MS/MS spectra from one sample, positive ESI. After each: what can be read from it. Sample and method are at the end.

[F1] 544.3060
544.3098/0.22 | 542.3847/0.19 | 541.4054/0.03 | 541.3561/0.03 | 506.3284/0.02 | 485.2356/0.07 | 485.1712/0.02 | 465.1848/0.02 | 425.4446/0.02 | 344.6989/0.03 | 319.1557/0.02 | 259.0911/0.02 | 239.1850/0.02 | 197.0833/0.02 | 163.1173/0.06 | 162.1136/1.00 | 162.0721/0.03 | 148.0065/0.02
Formula candidates: C26H46N3O7S+ (62% of fragment height). Observed at 365 s.

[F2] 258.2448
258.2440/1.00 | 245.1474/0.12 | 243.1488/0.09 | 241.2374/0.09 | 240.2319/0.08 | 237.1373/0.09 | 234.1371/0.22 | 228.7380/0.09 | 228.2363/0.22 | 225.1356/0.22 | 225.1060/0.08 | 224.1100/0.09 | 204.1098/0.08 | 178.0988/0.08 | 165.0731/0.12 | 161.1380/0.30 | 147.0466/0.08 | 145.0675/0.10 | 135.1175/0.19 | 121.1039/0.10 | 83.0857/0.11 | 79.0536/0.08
Ion formula probably C15H32NO2+. Observed at 362 s.

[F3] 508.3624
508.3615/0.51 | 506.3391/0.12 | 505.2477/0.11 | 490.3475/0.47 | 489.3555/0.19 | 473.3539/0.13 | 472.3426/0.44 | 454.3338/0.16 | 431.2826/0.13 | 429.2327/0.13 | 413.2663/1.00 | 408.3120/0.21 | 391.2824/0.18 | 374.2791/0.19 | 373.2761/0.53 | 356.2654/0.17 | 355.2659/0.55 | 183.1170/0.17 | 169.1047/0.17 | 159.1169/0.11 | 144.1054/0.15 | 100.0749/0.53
Ion formula probably C29H50NO6+. (p = 0.81). Observed at 300 s.
Peak formulas, by exact mass: 100.0749 C5H10NO+; 159.1169 C12H15+; 183.1170 C14H15+; 373.2761 C24H37O3+; 391.2824 C24H39O4+; 408.3120 C24H42NO4+; 413.2663 C26H37O4+; 431.2826 C26H39O5+; 454.3338 C29H44NO3+; 472.3426 C29H46NO4+; 508.3615 C29H50NO6+ precursor

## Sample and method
Species: Mus musculus
Instrument: maXis
Study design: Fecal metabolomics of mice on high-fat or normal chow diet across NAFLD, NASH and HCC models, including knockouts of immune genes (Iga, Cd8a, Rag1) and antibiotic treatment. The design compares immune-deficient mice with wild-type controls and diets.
Sample metadata: extract: ethanol-water (9:1); health: NASH, obese, no b or t cells; strain: C57Bl/6; treatment: high-fat diet; antibiotics: none; method: reverse phase C18, ESI positive, maXis Impact HD; time: 6 months; material: feces
Title: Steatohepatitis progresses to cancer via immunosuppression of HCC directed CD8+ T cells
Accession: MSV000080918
